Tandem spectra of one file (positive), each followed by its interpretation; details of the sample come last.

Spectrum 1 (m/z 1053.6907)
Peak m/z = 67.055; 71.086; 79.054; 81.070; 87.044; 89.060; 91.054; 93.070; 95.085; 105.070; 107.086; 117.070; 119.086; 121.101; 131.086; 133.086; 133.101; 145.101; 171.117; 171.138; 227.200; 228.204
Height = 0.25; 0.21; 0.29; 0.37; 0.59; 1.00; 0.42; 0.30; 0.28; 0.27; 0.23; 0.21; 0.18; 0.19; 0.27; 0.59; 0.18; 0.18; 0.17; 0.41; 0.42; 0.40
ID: Tentative composition C52H102NaO19+. Another ion of the same compound would help confirm this. (p = 0.72). Retention 500 s.

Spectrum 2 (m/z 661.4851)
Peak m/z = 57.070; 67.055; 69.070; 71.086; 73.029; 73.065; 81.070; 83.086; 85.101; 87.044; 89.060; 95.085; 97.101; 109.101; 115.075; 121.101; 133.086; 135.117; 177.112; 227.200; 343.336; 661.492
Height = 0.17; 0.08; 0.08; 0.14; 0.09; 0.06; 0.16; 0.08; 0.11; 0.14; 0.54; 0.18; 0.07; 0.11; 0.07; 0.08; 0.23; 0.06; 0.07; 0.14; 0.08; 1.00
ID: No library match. No confident formula. Small ions: 95.085 C7H11+, 89.060 C4H9O2+, 57.070 C4H9+. Retention 502 s.

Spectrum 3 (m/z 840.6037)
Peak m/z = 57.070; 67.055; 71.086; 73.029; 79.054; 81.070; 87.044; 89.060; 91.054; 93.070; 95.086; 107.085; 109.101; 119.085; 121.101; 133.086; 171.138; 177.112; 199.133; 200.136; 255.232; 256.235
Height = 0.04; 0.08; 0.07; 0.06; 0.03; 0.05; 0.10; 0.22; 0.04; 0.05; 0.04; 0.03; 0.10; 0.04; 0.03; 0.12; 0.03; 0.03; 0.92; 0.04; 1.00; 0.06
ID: C43H86NO14+; most likely C43H82O14 as [M+NH4]+. No structure assigned. This scan alone may not settle the call. (p = 0.77). Retention 502 s.
Possible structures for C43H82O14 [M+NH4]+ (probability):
  CCCCCCCCCCCCCCCC(=O)OCCOCCOCCOCCOCCOCCOCCOCCOCCOC(=O)CCCCCCCC(=O)O (in silico): 0.12
  not listed: 0.88

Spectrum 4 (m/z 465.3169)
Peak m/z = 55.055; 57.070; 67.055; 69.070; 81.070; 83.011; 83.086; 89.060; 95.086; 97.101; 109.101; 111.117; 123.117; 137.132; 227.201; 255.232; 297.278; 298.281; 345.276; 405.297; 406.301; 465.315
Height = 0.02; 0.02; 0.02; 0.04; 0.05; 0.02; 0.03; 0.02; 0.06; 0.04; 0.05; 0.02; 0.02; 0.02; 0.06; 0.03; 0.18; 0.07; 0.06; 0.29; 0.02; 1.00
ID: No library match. Ranked ion formulas (unconfirmed): C22H45N2O8+, score 0.22. Small ions: 109.101 C8H13+, 95.086 C7H11+, 81.070 C6H9+. Retention 499 s.

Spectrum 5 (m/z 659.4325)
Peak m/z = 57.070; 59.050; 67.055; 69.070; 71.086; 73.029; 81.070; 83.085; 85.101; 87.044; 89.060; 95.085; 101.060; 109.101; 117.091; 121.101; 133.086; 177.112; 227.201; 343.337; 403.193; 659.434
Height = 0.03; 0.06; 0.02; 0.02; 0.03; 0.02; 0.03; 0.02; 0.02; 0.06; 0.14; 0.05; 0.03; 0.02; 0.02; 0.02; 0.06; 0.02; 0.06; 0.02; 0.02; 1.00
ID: Tentative composition C33H64NaO11+. Another ion of the same compound would help confirm this. (p = 0.73). Retention 503 s.

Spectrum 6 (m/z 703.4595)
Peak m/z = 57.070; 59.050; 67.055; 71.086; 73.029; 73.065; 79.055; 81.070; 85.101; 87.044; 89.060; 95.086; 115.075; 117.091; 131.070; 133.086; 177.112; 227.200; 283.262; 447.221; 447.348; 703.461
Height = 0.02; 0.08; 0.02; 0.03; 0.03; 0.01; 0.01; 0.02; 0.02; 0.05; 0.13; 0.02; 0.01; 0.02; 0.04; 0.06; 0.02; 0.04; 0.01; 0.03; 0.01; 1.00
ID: C35H68NaO12+; most likely C35H68O12 as [M+Na]+. No structure assigned. Another ion of the same compound would help confirm this. (p = 0.90). Retention 501 s.

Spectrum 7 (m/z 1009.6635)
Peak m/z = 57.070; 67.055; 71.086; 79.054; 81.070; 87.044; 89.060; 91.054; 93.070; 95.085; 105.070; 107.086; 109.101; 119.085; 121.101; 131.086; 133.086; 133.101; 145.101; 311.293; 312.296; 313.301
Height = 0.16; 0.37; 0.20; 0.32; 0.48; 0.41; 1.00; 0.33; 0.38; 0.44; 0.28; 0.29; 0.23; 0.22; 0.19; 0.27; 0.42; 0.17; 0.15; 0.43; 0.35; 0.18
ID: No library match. No confident formula. Small ions: 95.085 C7H11+, 89.060 C4H9O2+, 81.070 C6H9+. Retention 503 s.

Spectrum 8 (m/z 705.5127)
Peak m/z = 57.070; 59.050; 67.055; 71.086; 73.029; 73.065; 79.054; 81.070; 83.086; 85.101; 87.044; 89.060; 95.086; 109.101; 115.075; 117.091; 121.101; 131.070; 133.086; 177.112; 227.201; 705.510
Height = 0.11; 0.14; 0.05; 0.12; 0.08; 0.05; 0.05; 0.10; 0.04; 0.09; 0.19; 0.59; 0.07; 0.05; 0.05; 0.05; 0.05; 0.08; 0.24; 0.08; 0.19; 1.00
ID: Tentative composition C36H74NaO11+. Another ion of the same compound would help confirm this. (p = 0.72). Retention 500 s.

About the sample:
Mass spectrometer: Q Exactive
Study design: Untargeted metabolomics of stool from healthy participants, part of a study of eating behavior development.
Run type: blank
Method: C18 RP-UHPLC, Q Exactive, positive mode
Dataset: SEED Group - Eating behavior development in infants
Keywords: Metabolomics
Repository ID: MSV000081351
